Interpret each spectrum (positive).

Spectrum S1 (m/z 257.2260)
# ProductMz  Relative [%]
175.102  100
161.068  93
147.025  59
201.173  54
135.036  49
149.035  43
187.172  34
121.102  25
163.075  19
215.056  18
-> Ion formula C19H29+; adduct and structure open. A better scan would help confirm this. Some main peaks are unassigned, so the spectrum may be mixed. Retention time: 29.0 min.

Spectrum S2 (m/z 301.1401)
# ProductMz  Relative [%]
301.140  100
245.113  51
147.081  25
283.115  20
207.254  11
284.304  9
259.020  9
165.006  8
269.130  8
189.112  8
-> Best ion formula, uncertain: C16H22NaO4+. A better scan would help confirm this. Retention time: 29.1 min.

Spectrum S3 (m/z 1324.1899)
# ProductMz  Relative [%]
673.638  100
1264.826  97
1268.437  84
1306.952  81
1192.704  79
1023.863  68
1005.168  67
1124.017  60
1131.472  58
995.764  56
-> Best ion formula, uncertain: C90H156NaO4+. This ion alone may not settle the call. Retention time: 29.0 min.

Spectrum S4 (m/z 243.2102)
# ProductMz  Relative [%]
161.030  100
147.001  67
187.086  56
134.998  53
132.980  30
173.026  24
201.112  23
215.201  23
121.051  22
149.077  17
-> Ion formula C18H27+; adduct and structure open. A better scan would help confirm this. Some main peaks are unassigned, so the spectrum may be mixed. Retention time: 29.0 min.

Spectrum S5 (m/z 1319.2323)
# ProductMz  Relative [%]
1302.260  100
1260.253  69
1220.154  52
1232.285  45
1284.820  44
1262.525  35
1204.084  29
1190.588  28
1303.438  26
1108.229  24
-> Ion formula C90H160NO4+; adduct and structure open. This ion alone may not settle the call. Retention time: 29.1 min.

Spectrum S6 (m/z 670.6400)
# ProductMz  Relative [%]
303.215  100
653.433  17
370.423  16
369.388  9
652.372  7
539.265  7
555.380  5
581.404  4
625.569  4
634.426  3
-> Best ion formula, uncertain: C45H82NO2+. What was isolated is the M+2 isotope of that ion. Retention time: 29.0 min.

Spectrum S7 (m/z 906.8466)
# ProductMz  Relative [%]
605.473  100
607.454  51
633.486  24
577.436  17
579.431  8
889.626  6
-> Best ion formula, uncertain: C57H112NO6+. Some main peaks are unassigned, so the spectrum may be mixed. Retention time: 29.1 min.

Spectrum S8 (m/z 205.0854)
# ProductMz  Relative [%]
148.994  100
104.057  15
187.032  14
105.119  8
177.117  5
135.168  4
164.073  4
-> Ion formula C12H13O3+; adduct and structure open. A better scan would help confirm this. Some main peaks are unassigned, so the spectrum may be mixed. Retention time: 29.2 min.

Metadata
Organism or sample type: Homo sapiens
Acquired on: LTQ Velos ETD
Material: blood plasma
Clinical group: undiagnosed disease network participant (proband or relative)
Method: LC-MS/MS lipidomics, positive mode
Title: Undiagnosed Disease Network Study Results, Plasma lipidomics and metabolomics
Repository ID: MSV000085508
